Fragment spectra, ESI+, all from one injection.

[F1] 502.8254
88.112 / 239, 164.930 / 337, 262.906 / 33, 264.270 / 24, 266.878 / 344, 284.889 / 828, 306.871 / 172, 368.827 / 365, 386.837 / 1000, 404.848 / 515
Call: Likely inorganic or metal-containing ion.

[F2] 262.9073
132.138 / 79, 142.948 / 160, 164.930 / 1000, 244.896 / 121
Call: Likely inorganic or metal-containing ion.

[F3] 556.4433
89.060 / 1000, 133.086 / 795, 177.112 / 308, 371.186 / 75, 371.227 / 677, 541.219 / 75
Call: Likely Octaethylene glycol monododecyl ether, CCCCCCCCCCCCOCCOCCOCCOCCOCCOCCOCCOCCO or a close isomer (C28H58O9, [M+NH4]+). Class: Organooxygen compounds.
Possible structures for C28H58O9 [M+NH4]+ (probability): Octaethylene glycol monododecyl ether, CCCCCCCCCCCCOCCOCCOCCOCCOCCOCCOCCOCCO (0.75); not listed (0.25)
Peak assignments: m/z 89.060 C4H9O2+; m/z 133.086 C6H13O3+; m/z 177.112 C8H17O4+; m/z 371.227 C16H35O9+

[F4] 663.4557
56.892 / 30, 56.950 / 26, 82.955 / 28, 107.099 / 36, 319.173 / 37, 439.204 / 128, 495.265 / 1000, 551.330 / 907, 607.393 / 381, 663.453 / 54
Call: Likely Tris(2,4-di-tert-butylphenyl)phosphate, CC(C)(C)c1ccc(OP(=O)(Oc2ccc(C(C)(C)C)cc2C(C)(C)C)Oc2ccc(C(C)(C)C)cc2C(C)(C)C)c(C(C)(C)C)c1 (C42H63O4P, [M+H]+). Class: Organic phosphoric acids and derivatives.
Possible structures for C42H63O4P [M+H]+ (probability): Tris(2,4-di-tert-butylphenyl)phosphate, CC(C)(C)c1ccc(OP(=O)(Oc2ccc(C(C)(C)C)cc2C(C)(C)C)Oc2ccc(C(C)(C)C)cc2C(C)(C)C)c(C(C)(C)C)c1 (0.80); tris(3,5-ditert-butylphenyl) phosphate, CC(C)(C)c1cc(OP(=O)(Oc2cc(C(C)(C)C)cc(C(C)(C)C)c2)Oc2cc(C(C)(C)C)cc(C(C)(C)C)c2)cc(C(C)(C)C)c1 (0.04); not listed (0.16)
Peak assignments: m/z 439.204 C26H32O4P+; m/z 495.265 C30H40O4P+; m/z 551.330 C34H48O4P+; m/z 607.393 C38H56O4P+ (loss of C4H8); m/z 663.453 C42H64O4P+ (precursor)

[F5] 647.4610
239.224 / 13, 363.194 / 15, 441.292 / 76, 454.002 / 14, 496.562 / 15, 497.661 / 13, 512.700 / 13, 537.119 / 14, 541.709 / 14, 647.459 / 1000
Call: [M+H]+ of C42H63O3P; best candidate, uncertain: Irgafos 168, CC(C)(C)c1ccc(OP(Oc2ccc(C(C)(C)C)cc2C(C)(C)C)Oc2ccc(C(C)(C)C)cc2C(C)(C)C)c(C(C)(C)C)c1.

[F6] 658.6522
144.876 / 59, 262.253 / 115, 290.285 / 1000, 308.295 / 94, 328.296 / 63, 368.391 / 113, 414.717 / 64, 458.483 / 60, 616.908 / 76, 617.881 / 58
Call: Likely the lipid Cer 44:2;O2 (C44H85NO3, [M+H-H2O]+).
Peak assignments: m/z 262.253 C18H32N+; m/z 290.285 C20H36N+; m/z 308.295 C20H38NO+

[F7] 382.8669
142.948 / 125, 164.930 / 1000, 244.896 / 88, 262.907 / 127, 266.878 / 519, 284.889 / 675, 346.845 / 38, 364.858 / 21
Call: Likely inorganic or metal-containing ion.

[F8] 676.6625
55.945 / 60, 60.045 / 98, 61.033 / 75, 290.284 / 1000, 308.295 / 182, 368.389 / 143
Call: Likely the lipid Cer 44:2;O2 (C44H85NO3, [M+H]+).
Peak assignments: m/z 60.045 C2H6NO+; m/z 290.284 C20H36N+; m/z 308.295 C20H38NO+; m/z 368.389 C24H50NO+

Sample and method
Source: Homo sapiens
Acquired on: Thermo Q Exactive Orbitrap
Material: LNCaP AI cells
Method: positive polarity, reversed-phase C18
Strain: LNCaP AI
Extract: butanol-methanol (1:1)
Run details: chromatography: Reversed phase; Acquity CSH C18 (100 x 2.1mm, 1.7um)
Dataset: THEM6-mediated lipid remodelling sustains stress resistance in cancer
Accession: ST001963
